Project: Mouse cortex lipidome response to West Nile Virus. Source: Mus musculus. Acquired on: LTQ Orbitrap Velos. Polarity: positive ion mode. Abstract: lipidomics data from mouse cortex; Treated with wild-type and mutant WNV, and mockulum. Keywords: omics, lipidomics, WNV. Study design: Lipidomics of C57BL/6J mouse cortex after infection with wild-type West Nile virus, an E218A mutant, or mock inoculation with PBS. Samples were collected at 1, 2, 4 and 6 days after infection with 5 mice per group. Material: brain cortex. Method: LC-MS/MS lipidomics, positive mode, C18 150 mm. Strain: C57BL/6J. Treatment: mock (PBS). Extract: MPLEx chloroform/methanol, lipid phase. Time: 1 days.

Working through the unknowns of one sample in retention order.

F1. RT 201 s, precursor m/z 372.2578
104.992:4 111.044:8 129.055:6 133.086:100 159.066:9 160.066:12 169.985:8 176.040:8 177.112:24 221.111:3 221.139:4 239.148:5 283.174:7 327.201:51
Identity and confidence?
Tentative composition C16H38NO8+. (p = 0.57).
Peaks: 111.044 = C6H7O2+; 129.055 = C6H9O3+; 133.086 = C6H13O3+; 159.066 = C7H11O4+; 177.112 = C8H17O4+; 239.148 = C10H23O6+; 283.174 = C12H27O7+ loss of C4H11NO; 327.201 = C14H31O8+ loss of C2H7N
Candidates for C16H34O8 [M+NH4]+, with the chance of each: CCOCCOCCOCCOCCOCCOCCOCCO: 0.23; CCC(O)COCCOCCOCCOCCOCCOCCO: 0.05; not listed: 0.72

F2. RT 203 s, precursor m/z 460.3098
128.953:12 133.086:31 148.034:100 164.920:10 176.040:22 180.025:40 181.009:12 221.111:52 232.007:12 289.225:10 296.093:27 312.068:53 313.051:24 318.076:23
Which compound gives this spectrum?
Low-mass fragments fit 133.086 C6H13O3+.

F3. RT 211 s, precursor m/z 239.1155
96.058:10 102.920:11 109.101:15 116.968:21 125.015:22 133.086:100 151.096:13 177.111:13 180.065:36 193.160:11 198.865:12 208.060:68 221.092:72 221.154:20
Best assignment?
Low-mass fragments fit 133.086 C6H13O3+, 109.101 C8H13+.

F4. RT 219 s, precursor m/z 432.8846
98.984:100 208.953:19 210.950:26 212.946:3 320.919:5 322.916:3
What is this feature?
Likely inorganic or metal-containing ion. (p = 0.80)

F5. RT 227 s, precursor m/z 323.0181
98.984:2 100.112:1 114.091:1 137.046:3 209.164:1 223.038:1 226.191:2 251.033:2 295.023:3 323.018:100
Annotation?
Precursor loses CO to 295.023. Low-mass fragments fit 137.046 C5H5N4O+, 100.112 C6H14N+.

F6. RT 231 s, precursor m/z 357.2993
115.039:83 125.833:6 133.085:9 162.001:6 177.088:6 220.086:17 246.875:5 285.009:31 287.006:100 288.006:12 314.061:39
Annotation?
Tentative composition C21H41O4+. This scan alone may not settle the call. Much of the strong signal is not assigned to this ion.

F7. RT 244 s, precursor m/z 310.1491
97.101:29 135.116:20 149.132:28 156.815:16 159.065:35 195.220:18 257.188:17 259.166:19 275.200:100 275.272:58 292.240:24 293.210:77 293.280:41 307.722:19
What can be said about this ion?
Tentative composition C12H24NO8+. This spectrum alone may not be enough to confirm it.

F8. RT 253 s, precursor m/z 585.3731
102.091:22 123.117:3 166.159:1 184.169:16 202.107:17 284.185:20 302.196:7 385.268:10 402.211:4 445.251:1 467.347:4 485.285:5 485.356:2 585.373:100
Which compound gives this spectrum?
Ion C30H53N2O9+, likely [M+H]+ of C30H52N2O9; structure open. (p = 0.71).
Peaks: 102.091 = C5H12NO+; 123.117 = C9H15+; 166.159 = C11H20N+; 184.169 = C11H22NO+; 202.107 = C9H16NO4+; 284.185 = C15H26NO4+; 302.196 = C15H28NO5+; 385.268 = C20H37N2O5+; 402.211 = C19H32NO8+; 467.347 = C26H47N2O5+; 485.285 = C24H41N2O8+; 485.356 = C26H49N2O6+; 585.373 = C30H53N2O9+ (precursor)

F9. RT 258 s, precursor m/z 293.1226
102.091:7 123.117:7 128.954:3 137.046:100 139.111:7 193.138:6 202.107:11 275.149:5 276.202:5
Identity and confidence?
Ranked ion formulas (unconfirmed): C13H25O3S2+, score 0.10; C13H17N4O4+, score 0.10. Low-mass fragments fit 137.046 C5H5N4O+, 102.091 C5H12NO+.

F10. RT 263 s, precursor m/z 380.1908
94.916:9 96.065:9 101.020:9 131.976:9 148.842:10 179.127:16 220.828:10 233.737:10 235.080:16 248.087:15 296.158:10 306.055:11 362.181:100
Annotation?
Ranked ion formulas (unconfirmed): C16H30NO9+, score 0.76. If right, neutral C16H29NO9, [M+H]+. Assuming C16H30NO9+: assigned ions: 362.181 C16H28NO8+, 235.080 C9H15O7+, 179.127 C8H19O4+. Precursor loses H2O to 362.181.

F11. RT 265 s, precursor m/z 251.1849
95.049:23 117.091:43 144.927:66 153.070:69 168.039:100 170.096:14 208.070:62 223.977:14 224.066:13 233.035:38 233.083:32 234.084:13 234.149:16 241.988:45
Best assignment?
Tentative composition C12H27O5+. This scan alone may not settle the call.

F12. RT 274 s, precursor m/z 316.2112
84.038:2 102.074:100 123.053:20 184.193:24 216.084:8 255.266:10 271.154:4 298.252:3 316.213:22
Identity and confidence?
Composition C16H30NO5+; not identified further. This scan alone may not settle the call. Much of the strong signal is not assigned to this ion.

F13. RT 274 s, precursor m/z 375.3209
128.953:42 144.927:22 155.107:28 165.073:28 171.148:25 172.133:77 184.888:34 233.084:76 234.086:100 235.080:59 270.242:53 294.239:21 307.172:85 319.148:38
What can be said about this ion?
Low-mass fragments fit 172.133 C9H18NO2+, 155.107 C9H15O2+.

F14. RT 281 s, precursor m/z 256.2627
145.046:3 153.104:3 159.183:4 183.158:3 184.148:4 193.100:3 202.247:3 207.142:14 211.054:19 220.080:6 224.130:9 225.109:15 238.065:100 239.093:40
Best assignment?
Tentative composition C16H34NO+. Much of the strong signal is not assigned to this ion.

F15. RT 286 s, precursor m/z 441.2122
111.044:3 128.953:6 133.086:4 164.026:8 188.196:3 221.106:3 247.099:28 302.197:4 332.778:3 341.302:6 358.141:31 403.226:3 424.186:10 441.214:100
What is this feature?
Tentative composition C23H29N4O5+. This scan alone may not settle the call. (p = 0.74).
Peaks: 111.044 = C6H7O2+; 247.099 = C17H13NO+•; 302.197 = C18H26N2O2+•; 358.141 = C18H20N3O5+ loss of C5H9N; 424.186 = C23H26N3O5+ loss of NH3; 441.214 = C23H29N4O5+ (precursor)

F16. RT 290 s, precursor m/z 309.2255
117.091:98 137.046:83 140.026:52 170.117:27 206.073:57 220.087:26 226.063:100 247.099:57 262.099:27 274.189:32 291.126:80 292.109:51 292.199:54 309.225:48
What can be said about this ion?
Precursor loses NH3 to 292.199, H2O + NH3 to 274.189. Low-mass fragments fit 117.091 C6H13O2+.

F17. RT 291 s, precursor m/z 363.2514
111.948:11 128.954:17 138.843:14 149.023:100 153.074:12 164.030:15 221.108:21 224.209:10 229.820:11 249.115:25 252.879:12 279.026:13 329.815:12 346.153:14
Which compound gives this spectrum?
Tentative composition C22H35O4+.

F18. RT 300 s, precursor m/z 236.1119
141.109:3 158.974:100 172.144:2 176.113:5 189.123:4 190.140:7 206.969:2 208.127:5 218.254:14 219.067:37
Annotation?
Tentative composition C9H18NO6+. This scan alone may not settle the call. Much of the strong signal is not assigned to this ion.

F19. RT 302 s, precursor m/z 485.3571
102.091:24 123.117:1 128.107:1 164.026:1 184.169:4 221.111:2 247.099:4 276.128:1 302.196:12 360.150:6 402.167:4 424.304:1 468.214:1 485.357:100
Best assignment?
[M+H]+ of C26H48N2O6; best candidate, uncertain: CC1(C)CC(OC(=O)CCC(=O)OC2CC(C)(C)N(CCO)C(C)(C)C2)CC(C)(C)N1CCO. (p = 0.68).
Peaks: 102.091 = C5H12NO+; 123.117 = C9H15+; 184.169 = C11H22NO+; 302.196 = C15H28NO5+; 485.357 = C26H49N2O6+ (precursor)
Candidates for C26H48N2O6 [M+H]+, with the chance of each: CC1(C)CC(OC(=O)CCC(=O)OC2CC(C)(C)N(CCO)C(C)(C)C2)CC(C)(C)N1CCO: 0.68; CCON1C(C)(C)CC(OC(=O)CCC(=O)OC2CC(C)(C)N(OCC)C(C)(C)C2)CC1(C)C: 0.04; not listed: 0.28

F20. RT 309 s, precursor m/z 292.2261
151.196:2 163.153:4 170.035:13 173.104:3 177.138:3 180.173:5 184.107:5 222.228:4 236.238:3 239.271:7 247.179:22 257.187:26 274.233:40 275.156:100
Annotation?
Tentative composition C18H30NO2+. Much of the strong signal is not assigned to this ion.

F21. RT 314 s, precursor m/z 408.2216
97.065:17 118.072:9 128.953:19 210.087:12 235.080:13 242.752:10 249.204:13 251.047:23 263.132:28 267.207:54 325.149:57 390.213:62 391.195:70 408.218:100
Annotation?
Precursor loses NH3 to 391.195, H2O to 390.213. Low-mass fragments fit 97.065 C6H9O+.

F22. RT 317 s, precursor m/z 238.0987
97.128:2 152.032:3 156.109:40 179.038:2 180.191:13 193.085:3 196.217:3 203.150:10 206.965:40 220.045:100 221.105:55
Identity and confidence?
Composition C13H17ClNO+; not identified further. This scan alone may not settle the call. Much of the strong signal is not assigned to this ion.

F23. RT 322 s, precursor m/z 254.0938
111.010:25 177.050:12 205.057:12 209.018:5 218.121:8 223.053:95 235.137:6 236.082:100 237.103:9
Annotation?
Composition C13H17ClNO2+; not identified further. This scan alone may not settle the call.

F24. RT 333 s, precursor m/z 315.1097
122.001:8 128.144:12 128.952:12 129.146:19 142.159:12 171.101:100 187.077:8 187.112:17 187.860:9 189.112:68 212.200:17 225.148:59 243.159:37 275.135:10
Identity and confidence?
Low-mass fragments fit 128.144 C8H18N+.

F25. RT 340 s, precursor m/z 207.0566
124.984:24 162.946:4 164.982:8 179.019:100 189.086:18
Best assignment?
Composition C12H12ClO+; not identified further. This scan alone may not settle the call. Much of the strong signal is not assigned to this ion.

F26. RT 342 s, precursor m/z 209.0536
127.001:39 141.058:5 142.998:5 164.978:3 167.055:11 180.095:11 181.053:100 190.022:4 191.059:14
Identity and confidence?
Tentative composition C12H12ClO+. The selected precursor is its M+2 isotope peak.

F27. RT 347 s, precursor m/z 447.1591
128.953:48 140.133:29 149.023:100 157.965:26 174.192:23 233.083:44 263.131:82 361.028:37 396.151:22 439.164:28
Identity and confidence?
[2M+H]+ of C12H14ClNO; best candidate, uncertain: Norketamine, NC1(c2ccccc2Cl)CCCCC1=O. Another ion of the same compound would help confirm this. (p = 0.66).
Peaks: 233.083 = C13H14ClN2+

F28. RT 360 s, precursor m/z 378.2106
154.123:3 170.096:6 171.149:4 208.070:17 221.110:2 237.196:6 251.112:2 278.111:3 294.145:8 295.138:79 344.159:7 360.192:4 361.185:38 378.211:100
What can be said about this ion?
Ranked ion formulas (unconfirmed): C16H29N5NaO4+, score 0.13. Precursor loses NH3 to 361.185. Low-mass fragments fit 171.149 C9H19N2O+, 170.096 C12H12N+.

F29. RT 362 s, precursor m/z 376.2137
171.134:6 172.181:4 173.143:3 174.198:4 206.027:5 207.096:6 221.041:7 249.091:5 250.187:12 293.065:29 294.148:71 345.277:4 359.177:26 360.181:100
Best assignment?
Tentative composition C21H31ClN3O+. This scan alone may not settle the call.
